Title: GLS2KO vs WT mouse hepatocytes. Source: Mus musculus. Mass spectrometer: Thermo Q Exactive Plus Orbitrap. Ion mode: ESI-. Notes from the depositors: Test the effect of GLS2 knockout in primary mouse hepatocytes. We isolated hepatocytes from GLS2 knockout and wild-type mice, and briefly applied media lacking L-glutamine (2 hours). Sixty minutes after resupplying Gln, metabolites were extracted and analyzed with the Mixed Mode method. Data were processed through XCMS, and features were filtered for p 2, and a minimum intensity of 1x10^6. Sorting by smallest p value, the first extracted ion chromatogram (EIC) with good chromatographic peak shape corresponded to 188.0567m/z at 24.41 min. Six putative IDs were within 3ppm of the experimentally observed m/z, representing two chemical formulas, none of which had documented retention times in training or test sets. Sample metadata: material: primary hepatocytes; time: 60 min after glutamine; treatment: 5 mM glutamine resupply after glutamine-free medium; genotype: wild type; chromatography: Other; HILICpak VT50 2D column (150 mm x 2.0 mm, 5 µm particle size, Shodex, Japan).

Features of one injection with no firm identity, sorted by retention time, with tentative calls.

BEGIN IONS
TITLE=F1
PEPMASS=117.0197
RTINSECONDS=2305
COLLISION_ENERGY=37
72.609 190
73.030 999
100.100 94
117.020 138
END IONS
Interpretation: Ion C4H5O4-, likely [M-H]- of C4H6O4; structure open. This scan alone may not settle the call.
Annotated peaks: 73.030 C3H5O2- loss of CO2; 117.020 C4H5O4- (precursor)
Chance of each structure for C4H6O4 [M-H]-: Succinic acid, O=C(O)CCC(=O)O: 35%; 2-(2-hydroxyoxiran-2-yl)acetic acid, O=C(O)CC1(O)CO1: 9%; Methylmalonic acid, CC(C(=O)O)C(=O)O: 5%; CC(O)C(=O)C(=O)O: 5%; not listed: 46%

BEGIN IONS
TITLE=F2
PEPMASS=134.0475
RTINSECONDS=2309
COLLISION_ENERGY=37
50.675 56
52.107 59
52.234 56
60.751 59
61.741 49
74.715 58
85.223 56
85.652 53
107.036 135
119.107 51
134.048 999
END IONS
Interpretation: Ion formula C5H4N5-; adduct and structure open. This scan alone may not settle the call.

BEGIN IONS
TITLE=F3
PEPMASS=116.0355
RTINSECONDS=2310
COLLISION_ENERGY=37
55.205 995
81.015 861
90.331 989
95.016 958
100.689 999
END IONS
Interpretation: Ion formula C4H6NO3-; adduct and structure open. This scan alone may not settle the call. Much of the strong signal is not assigned to this ion.

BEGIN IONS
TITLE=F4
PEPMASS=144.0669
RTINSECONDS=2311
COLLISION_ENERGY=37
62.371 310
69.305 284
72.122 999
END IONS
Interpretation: Ion formula C6H10NO3-; adduct and structure open. This scan alone may not settle the call. Much of the strong signal is not assigned to this ion.

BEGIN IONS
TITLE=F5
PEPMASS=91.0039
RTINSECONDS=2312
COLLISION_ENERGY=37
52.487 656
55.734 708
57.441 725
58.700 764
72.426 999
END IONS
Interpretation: Best ion formula, uncertain: C2H3O4-. Another ion of the same compound would help confirm this. Much of the strong signal is not assigned to this ion.

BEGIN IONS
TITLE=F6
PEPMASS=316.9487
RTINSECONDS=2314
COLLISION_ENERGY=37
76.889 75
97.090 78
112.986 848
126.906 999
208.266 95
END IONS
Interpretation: Reads as inorganic or metal-containing ion. The spectrum may be mixed.

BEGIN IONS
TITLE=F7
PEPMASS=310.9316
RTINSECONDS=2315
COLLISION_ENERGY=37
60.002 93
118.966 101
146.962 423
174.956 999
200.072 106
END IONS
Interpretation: Reads as inorganic or metal-containing ion. This scan alone may not settle the call.

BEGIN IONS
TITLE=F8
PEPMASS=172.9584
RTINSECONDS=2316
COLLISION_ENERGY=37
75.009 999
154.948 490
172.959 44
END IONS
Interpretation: Best ion formula, uncertain: C2H5O5S2-. The spectrum may be mixed.
Annotated peaks: 75.009 C2H3O3- loss of H2O2S2; 154.948 C2H3O4S2- loss of H2O; 172.959 C2H5O5S2- (precursor)

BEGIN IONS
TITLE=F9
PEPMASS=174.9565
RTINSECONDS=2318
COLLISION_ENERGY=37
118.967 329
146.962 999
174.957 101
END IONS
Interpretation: Reads as inorganic or metal-containing ion.

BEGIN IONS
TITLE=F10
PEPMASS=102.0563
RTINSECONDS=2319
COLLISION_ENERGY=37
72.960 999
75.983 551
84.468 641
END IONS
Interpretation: Best ion formula, uncertain: C4H8NO2-. This scan alone may not settle the call. Much of the strong signal is not assigned to this ion.

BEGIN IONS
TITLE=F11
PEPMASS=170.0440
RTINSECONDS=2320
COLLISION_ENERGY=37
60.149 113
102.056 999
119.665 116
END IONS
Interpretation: Best ion formula, uncertain: C5H9NNaO4-. Another ion of the same compound would help confirm this.
Annotated peaks: 102.056 C4H8NO2- loss of CHNaO2

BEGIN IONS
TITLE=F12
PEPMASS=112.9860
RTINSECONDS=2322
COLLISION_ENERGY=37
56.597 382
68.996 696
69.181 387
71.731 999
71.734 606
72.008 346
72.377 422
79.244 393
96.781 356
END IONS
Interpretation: Ion formula C2F3O2-; adduct and structure open. This scan alone may not settle the call. Much of the strong signal is not assigned to this ion.

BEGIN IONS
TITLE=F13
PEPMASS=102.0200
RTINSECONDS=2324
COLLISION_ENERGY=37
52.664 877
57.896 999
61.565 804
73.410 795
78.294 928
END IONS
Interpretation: Best ion formula, uncertain: C3H4NO3-. This scan alone may not settle the call. Much of the strong signal is not assigned to this ion. The spectrum may be mixed.

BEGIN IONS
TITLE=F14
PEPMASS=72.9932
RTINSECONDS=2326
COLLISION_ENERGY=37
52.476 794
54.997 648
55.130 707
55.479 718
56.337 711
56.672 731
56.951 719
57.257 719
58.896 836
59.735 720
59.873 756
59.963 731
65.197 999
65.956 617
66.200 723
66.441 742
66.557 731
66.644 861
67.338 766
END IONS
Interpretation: Ion formula C2HO3-; adduct and structure open. Much of the strong signal is not assigned to this ion.

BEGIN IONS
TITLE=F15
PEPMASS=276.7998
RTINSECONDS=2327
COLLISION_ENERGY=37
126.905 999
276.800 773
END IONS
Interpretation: Reads as inorganic or metal-containing ion.

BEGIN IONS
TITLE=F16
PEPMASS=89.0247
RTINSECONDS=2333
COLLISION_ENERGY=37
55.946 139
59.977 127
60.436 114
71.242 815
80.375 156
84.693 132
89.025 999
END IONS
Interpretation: Ion formula C3H5O3-; adduct and structure open. This scan alone may not settle the call. Much of the strong signal is not assigned to this ion.

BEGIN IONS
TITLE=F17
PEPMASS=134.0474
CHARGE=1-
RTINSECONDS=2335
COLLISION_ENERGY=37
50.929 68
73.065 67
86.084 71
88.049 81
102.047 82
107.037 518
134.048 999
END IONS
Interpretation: Tentatively Adenine, Nc1nc[nH]c2ncnc1-2 (C5H5N5, [M-H]-).
Annotated peaks: 107.037 C4H3N4- loss of HCN; 134.048 C5H4N5- (precursor)
Chance of each structure for C5H5N5 [M-H]-: Adenine, Nc1nc[nH]c2ncnc1-2: 61%; 1H-Pyrazolo[3,4-d]pyrimidin-4-amine, Nc1ncnc2[nH]ncc12: 5%; not listed: 34%

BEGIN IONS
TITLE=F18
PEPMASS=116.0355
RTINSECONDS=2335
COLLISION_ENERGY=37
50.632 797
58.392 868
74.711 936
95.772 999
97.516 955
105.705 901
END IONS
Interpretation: Best ion formula, uncertain: C4H6NO3-. This scan alone may not settle the call. Much of the strong signal is not assigned to this ion.

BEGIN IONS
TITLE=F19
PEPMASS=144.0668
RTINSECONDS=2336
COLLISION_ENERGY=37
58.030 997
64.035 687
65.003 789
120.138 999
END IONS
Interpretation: Ion C6H10NO3-, likely [M-H]- of C6H11NO3; structure open.
Annotated peaks: 58.030 C2H4NO- loss of C4H6O2; 65.003 C4HO- loss of C2H9NO2
Chance of each structure for C6H11NO3 [M-H]-: 4-acetamidobutanoate, CC(=O)NCCCC(=O)O: 36%; not listed: 64%
